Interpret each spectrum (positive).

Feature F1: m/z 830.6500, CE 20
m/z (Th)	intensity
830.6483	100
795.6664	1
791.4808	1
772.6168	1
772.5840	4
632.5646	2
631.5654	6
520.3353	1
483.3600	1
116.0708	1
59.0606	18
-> Fragments with one fitting formula: 116.0708 C5H10NO2+, 59.0606 C2H7N2+. Elutes at 699 s.

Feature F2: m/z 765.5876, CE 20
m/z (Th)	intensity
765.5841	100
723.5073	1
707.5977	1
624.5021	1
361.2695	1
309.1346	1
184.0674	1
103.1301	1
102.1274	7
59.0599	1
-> Fragments with one fitting formula: 102.1274 C6H16N+, 59.0599 C2H7N2+. Elutes at 701 s.

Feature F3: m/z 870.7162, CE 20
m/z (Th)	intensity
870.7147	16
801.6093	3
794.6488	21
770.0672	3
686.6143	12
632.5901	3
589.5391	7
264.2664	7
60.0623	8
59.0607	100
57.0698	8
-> Fragments with one fitting formula: 59.0607 C2H7N2+, 57.0698 C4H9+. Elutes at 702 s.

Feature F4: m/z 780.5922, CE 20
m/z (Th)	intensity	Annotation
780.5948	12	C45H83NO7P+ precursor
640.5753	6
639.5704	14	C43H75O3+
512.3130	4
392.2922	50	C20H43NO4P+
390.3094	5
389.3048	100	C25H41O3+
307.2996	7	C21H39O+
107.0861	4
44.0490	5	C2H6N+
-> Tentatively the lipid PE O-40:5 (C45H82NO7P, [M+H]+). Elutes at 708 s.

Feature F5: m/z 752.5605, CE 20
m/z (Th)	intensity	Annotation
752.5565	100	C41H80NNaO7P+ precursor
711.0231	1
710.5134	1
709.5137	19	C39H75NaO7P+ (loss of C2H5N)
672.5220	1
611.5355	2	C39H72NaO3+
590.5535	1
589.5541	2
589.4962	1
512.3100	1
441.2392	1
415.2165	1
409.3934	1
253.2508	2
221.1368	2
202.0830	1
165.1624	1
164.0079	14	C2H8NNaO4P+
151.1465	1
145.9954	1
121.0994	1
120.9656	4
113.1297	2
71.0858	2	C5H11+
67.0544	1	C5H7+
59.0602	3
-> Ion C41H80NNaO7P+, likely [M+Na]+ of C41H80NO7P; structure open. Likely class: Glycerophospholipids. Elutes at 710 s.

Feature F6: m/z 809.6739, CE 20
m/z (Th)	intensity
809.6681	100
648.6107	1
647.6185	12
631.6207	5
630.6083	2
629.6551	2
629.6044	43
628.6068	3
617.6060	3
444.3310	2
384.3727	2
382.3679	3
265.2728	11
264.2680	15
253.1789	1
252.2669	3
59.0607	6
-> Composition C48H90NO8+; not identified further. What was isolated is the M+1 isotope of that ion. Elutes at 713 s.

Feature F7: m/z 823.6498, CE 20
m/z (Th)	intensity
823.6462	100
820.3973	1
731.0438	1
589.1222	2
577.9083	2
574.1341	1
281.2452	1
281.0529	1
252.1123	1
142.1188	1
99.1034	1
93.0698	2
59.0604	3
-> Fragments with one fitting formula: 93.0698 C7H9+, 59.0604 C2H7N2+. Elutes at 714 s.

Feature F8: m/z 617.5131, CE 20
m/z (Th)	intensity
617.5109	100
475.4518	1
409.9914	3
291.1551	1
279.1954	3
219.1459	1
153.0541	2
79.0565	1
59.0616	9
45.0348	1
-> Composition C37H70NaO5+; not identified further. This ion alone may not settle the call. Elutes at 715 s.

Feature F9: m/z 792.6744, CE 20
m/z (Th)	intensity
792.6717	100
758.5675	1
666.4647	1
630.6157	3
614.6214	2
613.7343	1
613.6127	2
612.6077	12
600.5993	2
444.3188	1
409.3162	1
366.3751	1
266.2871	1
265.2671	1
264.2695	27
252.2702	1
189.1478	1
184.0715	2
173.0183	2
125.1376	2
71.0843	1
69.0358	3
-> Composition C48H90NO7+; not identified further. This ion alone may not settle the call. Elutes at 716 s.

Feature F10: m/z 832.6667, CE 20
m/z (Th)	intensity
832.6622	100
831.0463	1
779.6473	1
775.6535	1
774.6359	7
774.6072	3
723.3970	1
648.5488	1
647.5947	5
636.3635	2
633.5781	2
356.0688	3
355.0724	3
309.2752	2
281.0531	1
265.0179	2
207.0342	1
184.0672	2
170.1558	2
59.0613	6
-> Composition C48H91NNaO8+; not identified further. This ion alone may not settle the call. Elutes at 719 s.

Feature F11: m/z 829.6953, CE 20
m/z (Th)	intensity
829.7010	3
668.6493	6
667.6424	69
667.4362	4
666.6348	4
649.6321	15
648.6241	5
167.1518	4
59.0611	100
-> Composition C48H94NO9+; not identified further. What was isolated is the M+1 isotope of that ion. Elutes at 720 s.

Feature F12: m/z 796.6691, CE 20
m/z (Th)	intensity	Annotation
796.6658	100	C47H90NO8+ precursor
771.4193	1
634.6134	28	C41H80NO3+
619.6129	5
618.6168	18	C41H80NO2+
617.6070	6
616.6030	45	C41H78NO2+
616.5193	3
604.6142	2
352.3530	2
265.2748	2
264.2664	27
253.1790	3	C15H25O3+
252.2678	4	C17H34N+
185.0776	12
184.0715	4
147.1009	4	C7H15O3+
135.1166	5	C10H15+
97.0998	7
67.0525	10
59.0600	26
57.0699	6	C4H9+
-> Ion formula probably C47H90NO8+. Likely class: Sphingolipids. Elutes at 721 s.

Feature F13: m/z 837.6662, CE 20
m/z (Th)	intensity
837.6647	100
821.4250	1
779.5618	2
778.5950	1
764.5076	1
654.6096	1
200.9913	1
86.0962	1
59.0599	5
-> Likely the lipid SM 42:2;O2 (C47H93N2O6P, [M+Na]+). What was isolated is the M+2 isotope of that ion. Elutes at 721 s.

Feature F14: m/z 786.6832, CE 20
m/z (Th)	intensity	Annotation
625.6351	13
624.6286	100	C40H82NO3+
607.6269	5
606.6168	32	C40H80NO2+
530.2704	3
340.3525	3
302.3038	8
284.2959	5
184.0714	7
125.1072	21
60.0446	4	C2H6NO+
59.0609	7
-> Likely the lipid HexCer 40:0;O2 (C46H91NO8, [M+H]+). Elutes at 723 s.

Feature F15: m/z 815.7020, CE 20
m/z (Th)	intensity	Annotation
815.6995	38	C47H96N2O6P+ precursor
184.0731	100	C5H15NO4P+
-> Tentatively the lipid SM 42:1;O2 (C47H95N2O6P, [M+H]+). This ion alone may not settle the call. Elutes at 724 s.

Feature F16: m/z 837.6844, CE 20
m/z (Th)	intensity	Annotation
837.6820	100	C47H95N2NaO6P+ precursor
779.6164	2
779.4440	1
778.6070	12	C44H86NNaO6P+ (loss of C3H9N)
685.8987	1
679.9486	1
675.6408	1
654.6147	3	C42H81NNaO2+
653.6139	1
644.6423	1
533.2603	1
347.9625	1
329.2988	2
310.2542	1
310.2288	2
146.9826	2	C2H5NaO4P+
113.1071	1	C6H13N2+
102.1265	2
71.0724	2
59.0599	14	C2H7N2+
-> Ion C47H95N2NaO6P+, likely [M+Na]+ of C47H95N2O6P; structure open. Elutes at 725 s.

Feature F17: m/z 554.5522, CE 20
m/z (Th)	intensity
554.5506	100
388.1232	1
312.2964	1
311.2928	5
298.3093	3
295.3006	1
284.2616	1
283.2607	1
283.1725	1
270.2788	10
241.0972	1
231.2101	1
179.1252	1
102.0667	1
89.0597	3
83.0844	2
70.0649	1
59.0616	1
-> Fragments with one fitting formula: 89.0597 C4H9O2+, 70.0649 C4H8N+. Elutes at 728 s.

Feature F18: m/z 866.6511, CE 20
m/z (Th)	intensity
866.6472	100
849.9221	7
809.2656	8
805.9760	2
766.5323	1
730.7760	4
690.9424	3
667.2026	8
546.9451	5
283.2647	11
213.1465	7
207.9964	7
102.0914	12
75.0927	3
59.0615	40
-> Composition C48H93KNO9+; not identified further. This ion alone may not settle the call. Elutes at 730 s.

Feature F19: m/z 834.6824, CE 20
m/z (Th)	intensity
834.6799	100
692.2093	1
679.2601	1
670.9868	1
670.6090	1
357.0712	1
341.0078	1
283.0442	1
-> Composition C48H93NNaO8+; not identified further. This ion alone may not settle the call. Elutes at 732 s.

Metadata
Source given for the study: Mesocricetus auratus
Mass spectrometer: Agilent 6545 QTOF
Study design: Untargeted lipidomics of Syrian hamster brain across hibernation stages: torpor, arousal and euthermic control. The study uses iterative MS/MS to annotate brain lipids and re-identify a methylated lysophosphatidic acid that increases in torpor.
Sample: chromatography: Reversed phase; Agilent InfinityLab Poroshell 120 EC-C18 (100 x 3mm,2.7um); material: Brain
Project: Advanced Lipidomics Using UHPLC-ESI-QTOF-MS/MS Reveals Novel Lipids in Hibernating Syrian Hamsters
